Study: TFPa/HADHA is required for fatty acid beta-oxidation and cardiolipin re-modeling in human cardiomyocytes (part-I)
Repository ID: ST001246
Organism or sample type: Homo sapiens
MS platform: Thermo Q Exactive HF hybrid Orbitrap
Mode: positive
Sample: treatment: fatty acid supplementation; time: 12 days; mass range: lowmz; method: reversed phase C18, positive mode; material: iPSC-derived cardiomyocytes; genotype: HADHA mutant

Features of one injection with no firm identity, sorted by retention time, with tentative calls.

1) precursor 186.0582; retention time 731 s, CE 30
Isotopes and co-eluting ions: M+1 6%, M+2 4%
186.058 100 C8H12NO2S+ (precursor)
168.047 2 C8H10NOS+ loss of H2O
106.065 6 C7H8N+ loss of CH4O2S
93.057 1 C6H7N+•
Best ion formula, uncertain: C8H12NO2S+. The call may need more than this one scan.

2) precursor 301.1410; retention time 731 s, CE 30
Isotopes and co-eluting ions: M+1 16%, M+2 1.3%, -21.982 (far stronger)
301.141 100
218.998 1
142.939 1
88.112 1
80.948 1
The ion is C16H22NaO4+. Another ion of the same compound would help confirm this.

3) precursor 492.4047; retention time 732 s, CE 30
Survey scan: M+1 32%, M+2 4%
218.118 2
102.128 100 C6H16N+
85.101 7 C6H13+
Best ion formula, uncertain: C30H54NO4+.

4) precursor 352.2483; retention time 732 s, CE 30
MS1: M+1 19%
80.948 5
74.096 100 C4H12N+
Best ion formula, uncertain: C20H34NO4+.

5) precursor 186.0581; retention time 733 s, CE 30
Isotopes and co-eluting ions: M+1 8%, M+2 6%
186.058 100 C8H12NO2S+ (precursor)
168.047 2 C8H10NOS+ loss of H2O
106.065 6 C7H8N+ loss of CH4O2S
93.057 1 C6H7N+•
Best ion formula, uncertain: C8H12NO2S+. The call may need more than this one scan.

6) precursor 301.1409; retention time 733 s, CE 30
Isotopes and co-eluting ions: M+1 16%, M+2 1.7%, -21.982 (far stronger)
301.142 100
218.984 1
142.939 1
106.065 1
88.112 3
The ion is C16H22NaO4+. Another ion of the same compound would help confirm this.

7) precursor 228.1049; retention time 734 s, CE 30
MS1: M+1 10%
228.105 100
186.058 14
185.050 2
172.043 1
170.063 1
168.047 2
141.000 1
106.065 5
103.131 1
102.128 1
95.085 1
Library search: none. Candidate ion formulas, none certain: C11H18NO2S+, score 0.81. The first would be C11H17NO2S as [M+H]+. If C11H18NO2S+: main product ions: 186.058 C8H12NO2S+, 168.047 C8H10NOS+, 141.000 C6H5O2S+, 106.065 C7H8N+, 95.085 C7H11+. Precursor loses C3H6 to 186.058.

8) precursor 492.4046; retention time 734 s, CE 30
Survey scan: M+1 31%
102.128 100 C6H16N+
85.101 7 C6H13+
Best ion formula, uncertain: C30H54NO4+.

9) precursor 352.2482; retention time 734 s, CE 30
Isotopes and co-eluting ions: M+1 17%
80.948 4
74.096 100 C4H12N+
Best ion formula, uncertain: C20H34NO4+.

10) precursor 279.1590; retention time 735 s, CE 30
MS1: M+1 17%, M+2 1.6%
205.086 2
149.023 100 C8H5O3+ loss of C8H18O
[M+H]+ of C16H22O4; a weak lead is Dibutyl phthalate, CCCCOC(=O)c1ccccc1C(=O)OCCCC or something close to it. Likely class: Benzene and substituted derivatives.
Possible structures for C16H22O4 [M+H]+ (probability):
44% Dibutyl phthalate, CCCCOC(=O)c1ccccc1C(=O)OCCCC
6% Diisobutyl phthalate, CC(C)COC(=O)c1ccccc1C(=O)OCC(C)C
5% Octyl hydrogen phthalate, CCCCCCCCOC(=O)c1ccccc1C(=O)O
45% other

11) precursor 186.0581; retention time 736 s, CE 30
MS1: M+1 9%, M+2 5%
186.058 100 C8H12NO2S+ (precursor)
168.048 2 C8H10NOS+ loss of H2O
106.065 6 C7H8N+ loss of CH4O2S
93.057 1 C6H7N+•
Best ion formula, uncertain: C8H12NO2S+. The call may need more than this one scan.

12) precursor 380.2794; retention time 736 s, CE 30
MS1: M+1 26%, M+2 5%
102.128 100 C6H16N+
85.101 13 C6H13+
Best ion formula, uncertain: C22H38NO4+.

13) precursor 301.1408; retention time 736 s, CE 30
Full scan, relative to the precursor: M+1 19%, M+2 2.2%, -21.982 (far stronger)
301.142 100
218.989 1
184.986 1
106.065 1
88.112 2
The ion is C16H22NaO4+. Another ion of the same compound would help confirm this.

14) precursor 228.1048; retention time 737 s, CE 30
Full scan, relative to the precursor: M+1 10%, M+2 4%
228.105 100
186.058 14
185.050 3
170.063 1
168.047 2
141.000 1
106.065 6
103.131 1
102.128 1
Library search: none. Candidate ion formulas, none certain: C11H18NO2S+, score 0.79. The first would be C11H17NO2S as [M+H]+. If C11H18NO2S+: main product ions: 186.058 C8H12NO2S+, 170.063 C8H12NOS+, 168.047 C8H10NOS+, 141.000 C6H5O2S+, 106.065 C7H8N+. Precursor loses C3H6 to 186.058.

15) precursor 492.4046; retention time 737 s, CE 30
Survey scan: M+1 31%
102.128 100 C6H16N+
85.101 7 C6H13+
Best ion formula, uncertain: C30H54NO4+.

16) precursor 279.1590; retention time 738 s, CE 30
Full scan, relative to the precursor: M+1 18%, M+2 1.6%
205.086 3
149.023 100 C8H5O3+ loss of C8H18O
[M+H]+ of C16H22O4; a weak lead is Dibutyl phthalate, CCCCOC(=O)c1ccccc1C(=O)OCCCC or something close to it. Likely class: Benzene and substituted derivatives.
Possible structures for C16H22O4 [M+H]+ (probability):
44% Dibutyl phthalate, CCCCOC(=O)c1ccccc1C(=O)OCCCC
4% Diisobutyl phthalate, CC(C)COC(=O)c1ccccc1C(=O)OCC(C)C
3% Octyl hydrogen phthalate, CCCCCCCCOC(=O)c1ccccc1C(=O)O
3% Butyl isobutyl phthalate, CCCCOC(=O)c1ccccc1C(=O)OCC(C)C
46% other
